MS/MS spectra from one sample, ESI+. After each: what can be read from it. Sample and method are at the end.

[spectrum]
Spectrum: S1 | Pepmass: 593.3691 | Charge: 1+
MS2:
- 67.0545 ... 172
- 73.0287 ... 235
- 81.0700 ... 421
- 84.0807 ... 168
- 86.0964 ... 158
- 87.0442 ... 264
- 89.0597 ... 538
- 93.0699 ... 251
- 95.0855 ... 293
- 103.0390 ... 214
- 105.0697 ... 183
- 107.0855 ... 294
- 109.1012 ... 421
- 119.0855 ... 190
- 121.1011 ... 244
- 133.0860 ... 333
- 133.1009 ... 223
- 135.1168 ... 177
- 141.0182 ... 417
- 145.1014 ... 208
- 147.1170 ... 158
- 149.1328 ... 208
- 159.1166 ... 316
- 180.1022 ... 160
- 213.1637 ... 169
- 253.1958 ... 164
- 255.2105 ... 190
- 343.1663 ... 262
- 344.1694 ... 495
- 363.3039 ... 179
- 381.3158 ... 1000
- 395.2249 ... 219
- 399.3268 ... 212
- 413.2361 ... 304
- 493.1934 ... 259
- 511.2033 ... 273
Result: Fragments with one fitting formula: 159.1166 C12H15+, 149.1328 C11H17+, 147.1170 C11H15+, 145.1014 C11H13+, 135.1168 C10H15+, 119.0855 C9H11+, 109.1012 C8H13+, 107.0855 C8H11+, 105.0697 C8H9+, 103.0390 C4H7O3+, 95.0855 C7H11+, 93.0699 C7H9+, 89.0597 C4H9O2+, 87.0442 C4H7O2+, 86.0964 C5H12N+, 84.0807 C5H10N+, 81.0700 C6H9+, 73.0287 C3H5O2+, 67.0545 C5H7+. Often a marker: 89.0597 (polyethylene glycol unit), 86.0964 (leucine or isoleucine immonium), 84.0807 (lysine or pipecolate immonium); isomers are possible. No formula scored well. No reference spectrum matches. Elutes at 4.7 min.

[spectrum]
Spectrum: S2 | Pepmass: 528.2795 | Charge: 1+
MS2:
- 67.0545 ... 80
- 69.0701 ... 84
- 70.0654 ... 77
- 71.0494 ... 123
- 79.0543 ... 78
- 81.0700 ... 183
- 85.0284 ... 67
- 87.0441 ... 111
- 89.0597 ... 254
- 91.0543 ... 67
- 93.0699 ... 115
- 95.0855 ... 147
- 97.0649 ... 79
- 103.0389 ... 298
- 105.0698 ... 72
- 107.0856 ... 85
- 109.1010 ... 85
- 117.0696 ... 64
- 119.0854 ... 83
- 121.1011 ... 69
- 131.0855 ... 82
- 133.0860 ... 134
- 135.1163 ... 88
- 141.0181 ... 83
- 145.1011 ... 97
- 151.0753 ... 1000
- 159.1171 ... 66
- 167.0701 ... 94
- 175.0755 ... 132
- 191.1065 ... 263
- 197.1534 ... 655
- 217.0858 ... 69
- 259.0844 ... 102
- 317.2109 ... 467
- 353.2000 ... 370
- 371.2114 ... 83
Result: Ion formula probably C26H42NO10+. Elutes at 4.8 min.
Peaks:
317.2109 C20H29O3+
259.0844 C14H13NO4+•
217.0858 C13H13O3+
197.1534 C12H21O2+
191.1065 C12H15O2+
175.0755 C11H11O2+
167.0701 C9H11O3+
159.1171 C12H15+
151.0753 C9H11O2+
145.1011 C11H13+
141.0181 C6H5O4+
135.1163 C10H15+
131.0855 C10H11+
119.0854 C9H11+
117.0696 C9H9+
109.1010 C8H13+
107.0856 C8H11+
105.0698 C8H9+
103.0389 C4H7O3+
97.0649 C6H9O+
95.0855 C7H11+
93.0699 C7H9+
91.0543 C7H7+
89.0597 C4H9O2+
87.0441 C4H7O2+
85.0284 C4H5O2+
81.0700 C6H9+
79.0543 C6H7+
71.0494 C4H7O+
69.0701 C5H9+
67.0545 C5H7+

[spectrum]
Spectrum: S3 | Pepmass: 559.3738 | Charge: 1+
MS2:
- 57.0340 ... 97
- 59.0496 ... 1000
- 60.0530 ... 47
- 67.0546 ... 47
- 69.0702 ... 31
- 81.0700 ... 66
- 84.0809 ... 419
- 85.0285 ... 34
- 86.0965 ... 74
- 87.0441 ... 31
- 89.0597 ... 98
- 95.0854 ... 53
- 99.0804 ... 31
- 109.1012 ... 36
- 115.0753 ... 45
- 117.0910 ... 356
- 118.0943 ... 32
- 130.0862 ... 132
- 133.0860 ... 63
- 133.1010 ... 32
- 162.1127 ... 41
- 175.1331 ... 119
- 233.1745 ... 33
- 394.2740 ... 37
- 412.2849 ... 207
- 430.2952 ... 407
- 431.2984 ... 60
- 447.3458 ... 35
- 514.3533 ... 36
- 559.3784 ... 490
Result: Fragments with one fitting formula: 95.0854 C7H11+, 89.0597 C4H9O2+, 86.0965 C5H12N+, 84.0809 C5H10N+, 81.0700 C6H9+, 59.0496 C3H7O+, 57.0340 C3H5O+. Often a marker: 84.0809 (lysine or pipecolate immonium); isomers are possible. Formula candidates: C32H51N2O6+ (94% of fragment height). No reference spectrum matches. Elutes at 4.8 min.

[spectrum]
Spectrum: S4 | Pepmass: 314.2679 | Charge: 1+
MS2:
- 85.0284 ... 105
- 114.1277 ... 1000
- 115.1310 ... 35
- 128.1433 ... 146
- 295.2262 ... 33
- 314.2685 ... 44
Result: Ion formula probably C18H36NO3+. Elutes at 4.8 min.
Peaks:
314.2685 precursor
128.1433 C8H18N+
114.1277 C7H16N+
85.0284 C4H5O2+

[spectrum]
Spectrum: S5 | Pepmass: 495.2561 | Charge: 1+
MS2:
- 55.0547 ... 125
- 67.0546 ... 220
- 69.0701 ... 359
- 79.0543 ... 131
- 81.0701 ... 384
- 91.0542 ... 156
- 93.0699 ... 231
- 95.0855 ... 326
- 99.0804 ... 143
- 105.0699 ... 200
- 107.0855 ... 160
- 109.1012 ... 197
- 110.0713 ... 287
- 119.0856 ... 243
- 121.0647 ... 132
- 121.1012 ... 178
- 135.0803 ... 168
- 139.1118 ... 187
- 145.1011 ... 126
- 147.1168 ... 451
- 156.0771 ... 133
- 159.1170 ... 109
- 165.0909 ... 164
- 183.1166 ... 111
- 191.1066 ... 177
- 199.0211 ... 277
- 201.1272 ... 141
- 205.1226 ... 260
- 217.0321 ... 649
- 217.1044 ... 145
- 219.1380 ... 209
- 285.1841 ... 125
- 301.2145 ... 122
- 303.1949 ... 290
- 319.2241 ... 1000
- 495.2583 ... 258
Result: Mass differences fit C6H8O6 to 319.2241. Fragments with one fitting formula: 159.1170 C12H15+, 147.1168 C11H15+, 145.1011 C11H13+, 119.0856 C9H11+, 109.1012 C8H13+, 107.0855 C8H11+, 105.0699 C8H9+, 95.0855 C7H11+, 93.0699 C7H9+, 91.0542 C7H7+, 81.0701 C6H9+, 79.0543 C6H7+, 69.0701 C5H9+, 67.0546 C5H7+, 55.0547 C4H7+. Often a marker: 91.0542 (benzyl or tropylium); isomers are possible. No formula scored well. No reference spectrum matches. Elutes at 5.1 min.

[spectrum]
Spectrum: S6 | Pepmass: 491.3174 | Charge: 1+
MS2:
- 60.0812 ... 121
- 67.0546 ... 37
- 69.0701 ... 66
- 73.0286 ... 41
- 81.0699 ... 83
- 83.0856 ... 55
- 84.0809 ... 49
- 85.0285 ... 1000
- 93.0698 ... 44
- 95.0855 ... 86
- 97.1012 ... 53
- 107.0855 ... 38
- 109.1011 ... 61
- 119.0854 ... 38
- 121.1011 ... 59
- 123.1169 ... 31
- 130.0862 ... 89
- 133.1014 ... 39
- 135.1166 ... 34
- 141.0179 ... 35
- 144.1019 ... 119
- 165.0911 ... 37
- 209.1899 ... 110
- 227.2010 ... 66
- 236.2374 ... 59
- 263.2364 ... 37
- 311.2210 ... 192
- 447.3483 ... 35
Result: Fragments with one fitting formula: 109.1011 C8H13+, 97.1012 C7H13+, 95.0855 C7H11+, 85.0285 C4H5O2+, 83.0856 C6H11+, 81.0699 C6H9+, 69.0701 C5H9+, 60.0812 C3H10N+. Often a marker: 85.0285 (the acylcarnitine marker); isomers are possible. No formula scored well. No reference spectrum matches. Elutes at 5.2 min.

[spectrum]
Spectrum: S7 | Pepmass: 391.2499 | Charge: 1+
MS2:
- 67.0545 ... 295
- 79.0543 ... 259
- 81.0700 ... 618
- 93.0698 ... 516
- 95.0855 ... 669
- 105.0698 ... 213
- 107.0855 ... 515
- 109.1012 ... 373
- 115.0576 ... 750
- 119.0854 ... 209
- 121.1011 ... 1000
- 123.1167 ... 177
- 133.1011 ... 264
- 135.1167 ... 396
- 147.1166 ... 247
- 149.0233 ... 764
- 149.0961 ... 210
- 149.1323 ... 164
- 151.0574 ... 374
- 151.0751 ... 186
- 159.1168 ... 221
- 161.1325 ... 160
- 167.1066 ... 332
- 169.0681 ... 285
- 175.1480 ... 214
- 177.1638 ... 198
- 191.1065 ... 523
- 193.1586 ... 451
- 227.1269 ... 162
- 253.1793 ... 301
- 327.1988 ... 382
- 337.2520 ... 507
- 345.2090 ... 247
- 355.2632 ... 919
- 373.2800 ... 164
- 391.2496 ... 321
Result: Ion formula probably C23H35O5+. This scan alone may not settle the call. Elutes at 5.3 min.
Peaks:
391.2496 precursor
253.1793 C15H25O3+
227.1269 C12H19O4+
193.1586 C13H21O+
191.1065 C12H15O2+
177.1638 C13H21+
175.1480 C13H19+
167.1066 C10H15O2+
161.1325 C12H17+
159.1168 C12H15+
151.0751 C9H11O2+
149.1323 C11H17+
149.0961 C10H13O+
149.0233 C8H5O3+
147.1166 C11H15+
135.1167 C10H15+
123.1167 C9H15+
119.0854 C9H11+
109.1012 C8H13+
107.0855 C8H11+
105.0698 C8H9+
95.0855 C7H11+
93.0698 C7H9+
81.0700 C6H9+
79.0543 C6H7+
67.0545 C5H7+

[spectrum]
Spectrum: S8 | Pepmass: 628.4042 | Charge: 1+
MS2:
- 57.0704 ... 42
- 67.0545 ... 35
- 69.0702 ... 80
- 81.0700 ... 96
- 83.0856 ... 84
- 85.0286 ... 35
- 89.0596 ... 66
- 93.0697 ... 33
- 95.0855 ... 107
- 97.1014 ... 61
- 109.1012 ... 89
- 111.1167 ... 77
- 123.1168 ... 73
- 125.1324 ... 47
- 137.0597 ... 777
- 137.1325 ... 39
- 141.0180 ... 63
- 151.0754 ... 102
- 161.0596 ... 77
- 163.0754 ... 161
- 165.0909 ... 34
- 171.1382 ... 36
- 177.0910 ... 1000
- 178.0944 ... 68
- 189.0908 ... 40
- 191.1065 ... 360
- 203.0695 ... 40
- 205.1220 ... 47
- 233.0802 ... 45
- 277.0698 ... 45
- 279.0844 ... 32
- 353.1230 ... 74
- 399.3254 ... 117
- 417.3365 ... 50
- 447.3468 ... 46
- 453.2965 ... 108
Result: Fragments with one fitting formula: 123.1168 C9H15+, 111.1167 C8H15+, 109.1012 C8H13+, 97.1014 C7H13+, 95.0855 C7H11+, 89.0596 C4H9O2+, 83.0856 C6H11+, 81.0700 C6H9+, 69.0702 C5H9+. No formula scored well. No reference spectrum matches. Elutes at 5.4 min.

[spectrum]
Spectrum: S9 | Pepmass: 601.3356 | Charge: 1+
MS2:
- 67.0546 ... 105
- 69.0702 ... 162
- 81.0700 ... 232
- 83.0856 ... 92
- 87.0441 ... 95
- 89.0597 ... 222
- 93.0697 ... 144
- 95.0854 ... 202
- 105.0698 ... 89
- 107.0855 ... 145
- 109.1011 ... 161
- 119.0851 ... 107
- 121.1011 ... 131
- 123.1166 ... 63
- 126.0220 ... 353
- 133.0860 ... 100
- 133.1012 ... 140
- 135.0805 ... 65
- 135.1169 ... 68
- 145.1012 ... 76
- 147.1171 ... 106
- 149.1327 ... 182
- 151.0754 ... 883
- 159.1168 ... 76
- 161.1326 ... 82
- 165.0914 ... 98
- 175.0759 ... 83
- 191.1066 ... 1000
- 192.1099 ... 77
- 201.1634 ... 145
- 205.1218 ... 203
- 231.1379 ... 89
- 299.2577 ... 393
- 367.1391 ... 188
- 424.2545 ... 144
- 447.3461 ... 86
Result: Ion formula probably C34H49O9+. Elutes at 5.6 min.
Peaks:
367.1391 C18H23O8+
299.2577 C18H35O3+
231.1379 C15H19O2+
205.1218 C13H17O2+
201.1634 C15H21+
191.1066 C12H15O2+
175.0759 C11H11O2+
165.0914 C10H13O2+
161.1326 C12H17+
159.1168 C12H15+
151.0754 C9H11O2+
149.1327 C11H17+
147.1171 C11H15+
145.1012 C11H13+
135.1169 C10H15+
135.0805 C9H11O+
123.1166 C9H15+
119.0851 C9H11+
109.1011 C8H13+
107.0855 C8H11+
105.0698 C8H9+
95.0854 C7H11+
93.0697 C7H9+
87.0441 C4H7O2+
83.0856 C6H11+
81.0700 C6H9+
69.0702 C5H9+
67.0546 C5H7+

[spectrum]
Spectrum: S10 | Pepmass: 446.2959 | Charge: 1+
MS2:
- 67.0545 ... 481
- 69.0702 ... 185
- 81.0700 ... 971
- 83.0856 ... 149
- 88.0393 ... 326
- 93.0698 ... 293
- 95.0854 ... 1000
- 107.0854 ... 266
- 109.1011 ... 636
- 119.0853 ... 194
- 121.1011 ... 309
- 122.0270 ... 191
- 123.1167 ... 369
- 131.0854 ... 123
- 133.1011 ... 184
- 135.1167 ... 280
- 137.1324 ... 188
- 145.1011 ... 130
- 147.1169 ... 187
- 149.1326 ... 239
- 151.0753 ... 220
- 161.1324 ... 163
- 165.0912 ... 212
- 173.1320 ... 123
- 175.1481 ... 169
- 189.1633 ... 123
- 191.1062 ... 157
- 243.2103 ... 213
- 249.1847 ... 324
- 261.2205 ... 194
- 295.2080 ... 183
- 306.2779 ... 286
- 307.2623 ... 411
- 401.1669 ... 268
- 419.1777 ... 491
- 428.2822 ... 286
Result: Fragments with one fitting formula: 173.1320 C13H17+, 161.1324 C12H17+, 149.1326 C11H17+, 147.1169 C11H15+, 145.1011 C11H13+, 137.1324 C10H17+, 135.1167 C10H15+, 131.0854 C10H11+, 123.1167 C9H15+, 119.0853 C9H11+, 109.1011 C8H13+, 107.0854 C8H11+, 95.0854 C7H11+, 93.0698 C7H9+, 88.0393 C3H6NO2+, 83.0856 C6H11+, 81.0700 C6H9+, 69.0702 C5H9+, 67.0545 C5H7+. No formula scored well. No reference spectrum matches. Elutes at 5.6 min.

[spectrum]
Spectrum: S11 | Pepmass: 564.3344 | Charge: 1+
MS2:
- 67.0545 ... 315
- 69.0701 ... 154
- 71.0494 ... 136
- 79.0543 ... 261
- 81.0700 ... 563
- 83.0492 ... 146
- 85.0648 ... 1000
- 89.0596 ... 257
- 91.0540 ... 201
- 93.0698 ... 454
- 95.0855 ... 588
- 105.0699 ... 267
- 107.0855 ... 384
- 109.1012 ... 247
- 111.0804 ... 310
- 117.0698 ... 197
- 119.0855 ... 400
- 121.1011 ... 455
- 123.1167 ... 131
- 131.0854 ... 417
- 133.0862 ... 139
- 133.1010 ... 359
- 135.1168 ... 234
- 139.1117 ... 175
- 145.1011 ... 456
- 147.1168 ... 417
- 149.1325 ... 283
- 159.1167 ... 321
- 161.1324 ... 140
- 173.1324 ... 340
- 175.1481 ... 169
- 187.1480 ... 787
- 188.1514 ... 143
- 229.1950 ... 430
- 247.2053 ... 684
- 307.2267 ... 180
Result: Ion formula probably C25H51NNaO11+. Another ion of the same compound would help confirm this. Elutes at 5.6 min.
Peaks:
307.2267 C19H31O3+
247.2053 C17H27O+
229.1950 C17H25+
187.1480 C14H19+
175.1481 C13H19+
173.1324 C13H17+
161.1324 C12H17+
159.1167 C12H15+
149.1325 C11H17+
147.1168 C11H15+
145.1011 C11H13+
139.1117 C9H15O+
135.1168 C10H15+
131.0854 C10H11+
123.1167 C9H15+
119.0855 C9H11+
117.0698 C9H9+
111.0804 C7H11O+
109.1012 C8H13+
107.0855 C8H11+
105.0699 C8H9+
95.0855 C7H11+
93.0698 C7H9+
91.0540 C7H7+
89.0596 C4H9O2+
85.0648 C5H9O+
83.0492 C5H7O+
81.0700 C6H9+
79.0543 C6H7+
71.0494 C4H7O+
69.0701 C5H9+
67.0545 C5H7+

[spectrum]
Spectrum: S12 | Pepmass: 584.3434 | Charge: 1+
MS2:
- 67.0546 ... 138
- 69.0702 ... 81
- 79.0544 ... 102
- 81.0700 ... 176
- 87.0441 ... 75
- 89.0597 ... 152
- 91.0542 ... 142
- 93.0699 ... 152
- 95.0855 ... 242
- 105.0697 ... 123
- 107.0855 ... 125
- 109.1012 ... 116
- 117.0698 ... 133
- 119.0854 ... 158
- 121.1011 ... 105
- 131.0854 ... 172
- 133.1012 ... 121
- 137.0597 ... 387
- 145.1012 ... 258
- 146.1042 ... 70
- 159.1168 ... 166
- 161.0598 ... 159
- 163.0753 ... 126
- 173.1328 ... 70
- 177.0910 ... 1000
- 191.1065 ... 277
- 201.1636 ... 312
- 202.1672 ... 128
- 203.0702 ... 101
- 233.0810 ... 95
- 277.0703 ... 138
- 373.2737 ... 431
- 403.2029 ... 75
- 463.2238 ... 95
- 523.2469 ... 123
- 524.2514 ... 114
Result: Fragments with one fitting formula: 173.1328 C13H17+, 159.1168 C12H15+, 145.1012 C11H13+, 131.0854 C10H11+, 119.0854 C9H11+, 117.0698 C9H9+, 109.1012 C8H13+, 107.0855 C8H11+, 105.0697 C8H9+, 95.0855 C7H11+, 93.0699 C7H9+, 91.0542 C7H7+, 89.0597 C4H9O2+, 87.0441 C4H7O2+, 81.0700 C6H9+, 79.0544 C6H7+, 69.0702 C5H9+, 67.0546 C5H7+. Often a marker: 89.0597 (polyethylene glycol unit); isomers are possible. Formula candidates: C30H50NO10+ (96% of fragment height). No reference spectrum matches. Elutes at 5.8 min.

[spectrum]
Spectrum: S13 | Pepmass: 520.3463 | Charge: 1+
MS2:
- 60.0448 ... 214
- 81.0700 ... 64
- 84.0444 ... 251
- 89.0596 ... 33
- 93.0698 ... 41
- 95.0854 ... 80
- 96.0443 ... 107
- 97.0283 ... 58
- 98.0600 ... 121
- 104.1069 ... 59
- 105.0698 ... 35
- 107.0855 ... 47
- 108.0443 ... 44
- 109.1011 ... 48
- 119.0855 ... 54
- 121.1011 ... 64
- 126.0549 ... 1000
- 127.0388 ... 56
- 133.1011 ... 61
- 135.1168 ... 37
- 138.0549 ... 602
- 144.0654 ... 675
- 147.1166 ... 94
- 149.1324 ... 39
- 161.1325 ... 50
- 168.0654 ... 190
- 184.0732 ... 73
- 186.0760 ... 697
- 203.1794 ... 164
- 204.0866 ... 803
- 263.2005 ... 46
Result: Fragments with one fitting formula: 147.1166 C11H15+, 144.0654 C6H10NO3+, 119.0855 C9H11+, 104.1069 C5H14NO+, 95.0854 C7H11+, 84.0444 C4H6NO+, 81.0700 C6H9+, 60.0448 C2H6NO+. Often a marker: 84.0444 (glutamate or glutamine fragment); isomers are possible. Formula candidates: C26H50NO9+ (100% of fragment height). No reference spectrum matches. Elutes at 6.0 min.

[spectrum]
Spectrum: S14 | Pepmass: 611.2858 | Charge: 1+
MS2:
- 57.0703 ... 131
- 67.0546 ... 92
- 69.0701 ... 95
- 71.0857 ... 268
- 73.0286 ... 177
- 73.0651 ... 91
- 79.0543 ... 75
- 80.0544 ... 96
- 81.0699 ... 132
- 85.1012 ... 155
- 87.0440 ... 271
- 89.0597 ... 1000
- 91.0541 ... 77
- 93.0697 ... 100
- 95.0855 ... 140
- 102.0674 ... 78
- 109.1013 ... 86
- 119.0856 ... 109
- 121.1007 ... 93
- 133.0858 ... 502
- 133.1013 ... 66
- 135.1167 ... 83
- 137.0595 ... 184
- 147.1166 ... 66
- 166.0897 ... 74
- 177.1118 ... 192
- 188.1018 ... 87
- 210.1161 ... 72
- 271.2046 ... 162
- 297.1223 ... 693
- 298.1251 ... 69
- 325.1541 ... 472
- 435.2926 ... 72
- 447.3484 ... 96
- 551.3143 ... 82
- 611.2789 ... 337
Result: Fragments with one fitting formula: 147.1166 C11H15+, 135.1167 C10H15+, 119.0856 C9H11+, 109.1013 C8H13+, 95.0855 C7H11+, 93.0697 C7H9+, 91.0541 C7H7+, 89.0597 C4H9O2+, 87.0440 C4H7O2+, 85.1012 C6H13+, 81.0699 C6H9+, 79.0543 C6H7+, 73.0651 C4H9O+, 73.0286 C3H5O2+, 71.0857 C5H11+, 69.0701 C5H9+, 67.0546 C5H7+, 57.0703 C4H9+. Often a marker: 89.0597 (polyethylene glycol unit); isomers are possible. No formula scored well. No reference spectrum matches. Elutes at 6.0 min.

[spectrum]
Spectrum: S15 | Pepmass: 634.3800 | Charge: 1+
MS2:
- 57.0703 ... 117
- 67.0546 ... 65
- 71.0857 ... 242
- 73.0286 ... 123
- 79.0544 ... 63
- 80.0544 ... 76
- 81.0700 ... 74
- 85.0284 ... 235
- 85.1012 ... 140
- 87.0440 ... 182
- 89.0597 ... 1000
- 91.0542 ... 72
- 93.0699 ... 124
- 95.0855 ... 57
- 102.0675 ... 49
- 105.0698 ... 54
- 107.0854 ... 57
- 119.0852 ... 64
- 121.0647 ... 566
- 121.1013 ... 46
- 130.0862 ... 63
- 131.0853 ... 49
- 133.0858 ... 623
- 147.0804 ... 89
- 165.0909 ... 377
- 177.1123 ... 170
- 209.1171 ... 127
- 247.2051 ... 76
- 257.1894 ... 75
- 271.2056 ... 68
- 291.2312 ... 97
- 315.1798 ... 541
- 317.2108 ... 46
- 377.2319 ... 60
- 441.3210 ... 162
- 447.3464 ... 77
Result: Fragments with one fitting formula: 119.0852 C9H11+, 107.0854 C8H11+, 105.0698 C8H9+, 95.0855 C7H11+, 93.0699 C7H9+, 91.0542 C7H7+, 89.0597 C4H9O2+, 87.0440 C4H7O2+, 85.1012 C6H13+, 85.0284 C4H5O2+, 81.0700 C6H9+, 79.0544 C6H7+, 73.0286 C3H5O2+, 71.0857 C5H11+, 67.0546 C5H7+, 57.0703 C4H9+. Often a marker: 89.0597 (polyethylene glycol unit); isomers are possible. Formula candidates: C31H56NO12+ (97% of fragment height). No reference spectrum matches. Elutes at 6.0 min.

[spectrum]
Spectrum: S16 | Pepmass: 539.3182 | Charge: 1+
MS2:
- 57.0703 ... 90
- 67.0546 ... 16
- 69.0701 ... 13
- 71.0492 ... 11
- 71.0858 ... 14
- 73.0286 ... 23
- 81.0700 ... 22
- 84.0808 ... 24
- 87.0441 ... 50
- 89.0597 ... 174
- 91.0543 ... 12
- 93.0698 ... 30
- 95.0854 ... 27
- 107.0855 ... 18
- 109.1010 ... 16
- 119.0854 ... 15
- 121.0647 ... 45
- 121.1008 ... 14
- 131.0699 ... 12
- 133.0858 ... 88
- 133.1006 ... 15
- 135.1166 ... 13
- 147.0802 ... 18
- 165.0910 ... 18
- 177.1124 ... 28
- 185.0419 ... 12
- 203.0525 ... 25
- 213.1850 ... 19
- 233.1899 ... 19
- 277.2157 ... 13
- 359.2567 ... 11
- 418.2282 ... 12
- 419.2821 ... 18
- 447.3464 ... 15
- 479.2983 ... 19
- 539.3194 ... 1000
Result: Mass differences fit C2H4O2 to 479.2983. Fragments with one fitting formula: 135.1166 C10H15+, 119.0854 C9H11+, 109.1010 C8H13+, 107.0855 C8H11+, 95.0854 C7H11+, 93.0698 C7H9+, 91.0543 C7H7+, 89.0597 C4H9O2+, 87.0441 C4H7O2+, 84.0808 C5H10N+, 81.0700 C6H9+, 73.0286 C3H5O2+, 71.0858 C5H11+, 69.0701 C5H9+, 67.0546 C5H7+, 57.0703 C4H9+. Often a marker: 89.0597 (polyethylene glycol unit); isomers are possible. No formula scored well. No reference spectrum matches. Elutes at 6.2 min.

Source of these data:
Sample origin: Homo sapiens
Acquired on: Q Exactive
Study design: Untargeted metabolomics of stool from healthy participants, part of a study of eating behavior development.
Clinical group: healthy
Method: C18 RP-UHPLC, Q Exactive, positive mode
Extract: ethanol-water (9:1)
Material: stool
Data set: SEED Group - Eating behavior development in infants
